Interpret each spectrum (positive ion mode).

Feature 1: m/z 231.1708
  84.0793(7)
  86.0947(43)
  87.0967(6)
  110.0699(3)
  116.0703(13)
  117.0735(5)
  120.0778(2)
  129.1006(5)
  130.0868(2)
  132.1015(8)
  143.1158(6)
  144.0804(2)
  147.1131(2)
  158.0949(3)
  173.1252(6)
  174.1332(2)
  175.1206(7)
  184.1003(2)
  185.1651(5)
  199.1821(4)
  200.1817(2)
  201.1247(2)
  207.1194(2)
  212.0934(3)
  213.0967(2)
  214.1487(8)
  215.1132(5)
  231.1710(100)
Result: Losses from the precursor: CH2O2 to 185.1651. The ion is C11H23N2O3+. This scan alone may not settle the call. tR 2.0 min.

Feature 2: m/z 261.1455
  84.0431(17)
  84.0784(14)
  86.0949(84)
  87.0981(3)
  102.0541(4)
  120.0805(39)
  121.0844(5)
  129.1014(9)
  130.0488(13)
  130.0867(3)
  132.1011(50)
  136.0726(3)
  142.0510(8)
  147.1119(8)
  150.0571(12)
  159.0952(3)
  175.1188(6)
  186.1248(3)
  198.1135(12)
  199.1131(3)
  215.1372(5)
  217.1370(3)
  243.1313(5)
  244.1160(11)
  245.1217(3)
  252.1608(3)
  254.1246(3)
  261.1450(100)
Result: Losses from the precursor: C5H7NO3 to 132.1011, C5H8O4 to 129.1014. [M+H]+ of C11H20N2O5; a weak lead is gamma-Glutamylleucine, CC(C)CC(NC(=O)CCC(N)C(=O)O)C(=O)O or something close to it. (p = 0.53). tR 2.0 min.
Candidates for C11H20N2O5 [M+H]+, with the chance of each: gamma-Glutamylleucine, CC(C)CC(NC(=O)CCC(N)C(=O)O)C(=O)O: 53%; gamma-Glu-Ile, CCC(C)C(NC(=O)CCC(N)C(=O)O)C(=O)O: 14%; other: 33%

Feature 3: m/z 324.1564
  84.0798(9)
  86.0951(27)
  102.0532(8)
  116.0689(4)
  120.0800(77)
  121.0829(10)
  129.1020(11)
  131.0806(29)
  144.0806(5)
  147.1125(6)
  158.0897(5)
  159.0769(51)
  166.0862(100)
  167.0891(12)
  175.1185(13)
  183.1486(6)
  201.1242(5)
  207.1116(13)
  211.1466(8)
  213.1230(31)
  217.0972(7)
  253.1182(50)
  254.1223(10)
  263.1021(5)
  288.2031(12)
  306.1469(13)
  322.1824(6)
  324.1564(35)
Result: [M+H]+ of C15H21N3O5; probably Ala-Ser-Phe, CC(N)C(=O)NC(CO)C(=O)NC(Cc1ccccc1)C(=O)O or a near isomer. (p = 0.74). tR 2.0 min.
Candidates for C15H21N3O5 [M+H]+, with the chance of each: Ala-Ser-Phe, CC(N)C(=O)NC(CO)C(=O)NC(Cc1ccccc1)C(=O)O: 74%; other: 26%

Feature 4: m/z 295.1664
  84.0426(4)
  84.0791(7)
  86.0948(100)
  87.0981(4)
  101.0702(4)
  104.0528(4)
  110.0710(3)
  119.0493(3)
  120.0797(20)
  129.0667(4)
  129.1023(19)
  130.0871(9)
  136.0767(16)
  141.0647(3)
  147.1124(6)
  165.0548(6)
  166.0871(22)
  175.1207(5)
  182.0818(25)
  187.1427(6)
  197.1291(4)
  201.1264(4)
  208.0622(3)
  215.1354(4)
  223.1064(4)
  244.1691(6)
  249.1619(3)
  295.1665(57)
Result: Assigned ions: 182.0818 C9H12NO3+, 166.0871 C9H12NO2+, 129.1023 C6H13N2O+, 120.0797 C8H10N+. The ion is C15H23N2O4+. tR 2.0 min.

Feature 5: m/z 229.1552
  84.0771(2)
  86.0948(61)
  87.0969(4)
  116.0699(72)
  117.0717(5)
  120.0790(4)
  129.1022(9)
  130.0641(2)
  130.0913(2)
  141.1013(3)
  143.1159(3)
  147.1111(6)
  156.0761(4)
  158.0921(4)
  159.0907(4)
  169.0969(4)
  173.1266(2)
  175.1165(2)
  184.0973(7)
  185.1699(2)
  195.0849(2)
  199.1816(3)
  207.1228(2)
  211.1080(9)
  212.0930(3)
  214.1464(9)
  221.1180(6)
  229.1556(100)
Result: Fragment formulas: 184.0973 C9H14NO3+, 169.0969 C8H13N2O2+, 159.0907 C10H11N2+, 141.1013 C7H13N2O+, 129.1022 C6H13N2O+, 116.0699 C5H10NO2+. Likely formula C11H20N2O3 ([M+H]+, ion C11H21N2O3+). (p = 0.79). tR 2.0 min.
Candidates for C11H20N2O3 [M+H]+, with the chance of each: H-Ile-Pro-OH, CCC(C)C(N)C(=O)N1CCCC1C(=O)O: 7%; Leucylproline, CC(C)CC(N)C(=O)N1CCCC1C(=O)O: 6%; other: 87%

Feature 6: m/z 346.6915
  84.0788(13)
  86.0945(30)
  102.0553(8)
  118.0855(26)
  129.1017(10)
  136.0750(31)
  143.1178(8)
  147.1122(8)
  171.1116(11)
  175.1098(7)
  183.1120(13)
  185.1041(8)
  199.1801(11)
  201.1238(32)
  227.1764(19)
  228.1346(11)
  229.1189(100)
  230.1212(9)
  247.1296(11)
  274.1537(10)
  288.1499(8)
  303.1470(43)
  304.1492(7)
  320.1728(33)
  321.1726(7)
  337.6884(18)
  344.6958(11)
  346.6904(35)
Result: Small ions: 118.0855 C5H12NO2+, 102.0553 C4H8NO2+. tR 2.0 min.

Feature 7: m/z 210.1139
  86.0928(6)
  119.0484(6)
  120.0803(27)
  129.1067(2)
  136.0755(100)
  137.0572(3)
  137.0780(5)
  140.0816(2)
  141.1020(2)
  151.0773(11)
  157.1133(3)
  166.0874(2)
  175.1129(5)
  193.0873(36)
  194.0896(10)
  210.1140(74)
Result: Losses from the precursor: NH3 to 193.0873. Small ions: 120.0803 C8H10N+. tR 2.0 min.

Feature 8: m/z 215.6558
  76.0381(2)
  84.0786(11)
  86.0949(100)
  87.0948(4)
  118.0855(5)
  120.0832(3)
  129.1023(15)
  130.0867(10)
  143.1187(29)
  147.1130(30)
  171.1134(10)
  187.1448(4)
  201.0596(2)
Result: No confident match or formula. tR 2.0 min.

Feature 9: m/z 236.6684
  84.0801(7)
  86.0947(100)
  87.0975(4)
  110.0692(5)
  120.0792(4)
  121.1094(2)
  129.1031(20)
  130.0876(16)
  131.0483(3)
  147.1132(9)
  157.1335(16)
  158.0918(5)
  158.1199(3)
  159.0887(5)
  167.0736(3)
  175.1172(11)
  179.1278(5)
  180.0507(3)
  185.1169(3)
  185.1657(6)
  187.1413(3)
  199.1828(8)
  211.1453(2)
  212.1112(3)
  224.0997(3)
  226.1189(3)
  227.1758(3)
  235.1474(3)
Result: No confident match or formula. tR 2.0 min.

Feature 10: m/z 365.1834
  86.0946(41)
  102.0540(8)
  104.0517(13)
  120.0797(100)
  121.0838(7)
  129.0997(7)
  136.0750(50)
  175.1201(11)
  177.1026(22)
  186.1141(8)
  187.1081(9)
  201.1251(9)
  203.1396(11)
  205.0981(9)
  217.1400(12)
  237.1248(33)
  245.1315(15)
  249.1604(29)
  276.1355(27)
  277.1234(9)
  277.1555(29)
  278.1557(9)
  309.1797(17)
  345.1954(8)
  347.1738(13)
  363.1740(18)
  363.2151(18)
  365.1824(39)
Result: Small ions: 102.0540 C4H8NO2+. tR 2.0 min.

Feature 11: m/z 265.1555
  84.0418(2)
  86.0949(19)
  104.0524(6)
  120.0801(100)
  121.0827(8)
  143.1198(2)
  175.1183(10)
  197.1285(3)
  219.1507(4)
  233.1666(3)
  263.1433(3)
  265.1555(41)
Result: Likely formula C14H20N2O3 ([M+H]+, ion C14H21N2O3+). This scan alone may not settle the call. (p = 0.92). tR 2.0 min.

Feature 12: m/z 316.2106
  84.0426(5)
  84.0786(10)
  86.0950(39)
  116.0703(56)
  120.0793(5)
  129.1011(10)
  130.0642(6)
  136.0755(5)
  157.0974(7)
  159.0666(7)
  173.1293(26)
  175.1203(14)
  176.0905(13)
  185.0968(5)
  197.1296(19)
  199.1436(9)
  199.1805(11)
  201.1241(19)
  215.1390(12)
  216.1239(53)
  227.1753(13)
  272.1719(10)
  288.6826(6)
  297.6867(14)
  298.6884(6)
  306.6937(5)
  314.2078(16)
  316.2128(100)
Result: Tentative composition C16H30NO5+. This scan alone may not settle the call. tR 2.0 min.

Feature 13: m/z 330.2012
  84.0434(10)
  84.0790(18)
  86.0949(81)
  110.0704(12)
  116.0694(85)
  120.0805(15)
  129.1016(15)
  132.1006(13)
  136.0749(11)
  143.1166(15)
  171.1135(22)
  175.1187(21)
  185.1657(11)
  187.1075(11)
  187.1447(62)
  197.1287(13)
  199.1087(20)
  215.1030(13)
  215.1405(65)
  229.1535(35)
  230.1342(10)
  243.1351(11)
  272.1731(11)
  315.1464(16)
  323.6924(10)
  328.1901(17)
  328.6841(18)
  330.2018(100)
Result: Likely formula C15H27N3O5 ([M+H]+, ion C15H28N3O5+). This scan alone may not settle the call. (p = 0.91). tR 2.0 min.
Candidates for C15H27N3O5 [M+H]+, with the chance of each: Thr-Leu-Pro, CC(C)CC(NC(=O)C(N)C(C)O)C(=O)N1CCCC1C(=O)O: 7%; Thr-Ile-Pro, CCC(C)C(NC(=O)C(N)C(C)O)C(=O)N1CCCC1C(=O)O: 5%; other: 88%

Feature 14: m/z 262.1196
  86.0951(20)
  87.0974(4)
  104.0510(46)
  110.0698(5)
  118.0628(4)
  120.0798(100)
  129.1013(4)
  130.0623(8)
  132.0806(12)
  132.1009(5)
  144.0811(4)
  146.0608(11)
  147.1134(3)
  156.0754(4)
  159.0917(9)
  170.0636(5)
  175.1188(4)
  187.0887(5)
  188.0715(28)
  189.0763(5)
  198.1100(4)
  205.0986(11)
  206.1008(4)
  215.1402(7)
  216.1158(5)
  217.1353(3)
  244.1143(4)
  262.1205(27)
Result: Fragment formulas: 188.0715 C11H10NO2+, 120.0798 C8H10N+, 86.0951 C5H12N+. Likely formula C13H15N3O3 ([M+H]+, ion C13H16N3O3+). Likely class: Carboxylic acids and derivatives. (p = 0.85). tR 2.1 min.
Candidates for C13H15N3O3 [M+H]+, with the chance of each: Glycyl-tryptophan, NCC(=O)NC(Cc1c[nH]c2ccccc12)C(=O)O: 49%; other: 51%

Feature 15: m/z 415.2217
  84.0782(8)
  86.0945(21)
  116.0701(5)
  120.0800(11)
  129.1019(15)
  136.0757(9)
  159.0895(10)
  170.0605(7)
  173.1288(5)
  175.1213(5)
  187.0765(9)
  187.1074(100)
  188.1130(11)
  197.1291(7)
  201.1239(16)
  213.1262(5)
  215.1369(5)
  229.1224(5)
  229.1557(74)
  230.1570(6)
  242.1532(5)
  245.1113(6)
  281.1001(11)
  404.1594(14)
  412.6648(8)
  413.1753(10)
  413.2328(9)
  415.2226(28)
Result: Tentative composition C18H31N4O7+. This scan alone may not settle the call. (p = 0.70). tR 2.1 min.

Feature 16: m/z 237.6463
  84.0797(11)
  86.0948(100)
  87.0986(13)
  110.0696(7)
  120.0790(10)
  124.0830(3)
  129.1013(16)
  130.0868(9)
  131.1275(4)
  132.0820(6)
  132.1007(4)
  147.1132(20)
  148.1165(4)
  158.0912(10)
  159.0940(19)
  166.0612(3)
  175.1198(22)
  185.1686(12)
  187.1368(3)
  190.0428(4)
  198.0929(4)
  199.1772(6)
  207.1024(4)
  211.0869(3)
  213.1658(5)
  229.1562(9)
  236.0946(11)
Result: Not annotated. tR 2.1 min.

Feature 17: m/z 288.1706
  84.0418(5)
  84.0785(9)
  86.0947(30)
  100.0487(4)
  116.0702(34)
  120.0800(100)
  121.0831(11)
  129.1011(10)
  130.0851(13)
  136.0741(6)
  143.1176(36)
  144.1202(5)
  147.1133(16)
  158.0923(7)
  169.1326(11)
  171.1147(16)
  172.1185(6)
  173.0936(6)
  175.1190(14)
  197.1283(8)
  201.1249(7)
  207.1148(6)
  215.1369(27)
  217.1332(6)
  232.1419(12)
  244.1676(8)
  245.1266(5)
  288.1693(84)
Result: Small ions: 120.0800 C8H10N+, 116.0702 C5H10NO2+. Formula candidates: C16H22N3O2+ (66% of fragment height). tR 2.1 min.

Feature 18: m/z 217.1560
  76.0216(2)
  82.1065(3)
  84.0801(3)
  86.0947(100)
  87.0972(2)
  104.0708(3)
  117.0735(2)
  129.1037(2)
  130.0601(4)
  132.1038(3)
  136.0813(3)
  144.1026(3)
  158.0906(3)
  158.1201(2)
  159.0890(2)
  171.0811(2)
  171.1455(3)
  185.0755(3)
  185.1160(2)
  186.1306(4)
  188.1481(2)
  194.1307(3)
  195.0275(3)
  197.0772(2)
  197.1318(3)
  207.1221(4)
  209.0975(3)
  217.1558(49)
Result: The ion is C10H21N2O3+. This scan alone may not settle the call. Much of the strong signal is not assigned to this ion. tR 2.1 min.

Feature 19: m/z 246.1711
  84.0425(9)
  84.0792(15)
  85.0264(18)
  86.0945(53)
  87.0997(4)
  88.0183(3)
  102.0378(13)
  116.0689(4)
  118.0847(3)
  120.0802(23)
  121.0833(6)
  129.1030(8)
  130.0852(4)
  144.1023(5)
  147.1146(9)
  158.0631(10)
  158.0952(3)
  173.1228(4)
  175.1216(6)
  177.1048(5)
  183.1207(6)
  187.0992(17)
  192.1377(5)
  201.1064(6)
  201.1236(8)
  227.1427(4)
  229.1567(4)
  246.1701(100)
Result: The ion is C12H24NO4+. This scan alone may not settle the call. tR 2.2 min.

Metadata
Sample origin: Mus musculus
Mass spectrometer: maXis
Preparation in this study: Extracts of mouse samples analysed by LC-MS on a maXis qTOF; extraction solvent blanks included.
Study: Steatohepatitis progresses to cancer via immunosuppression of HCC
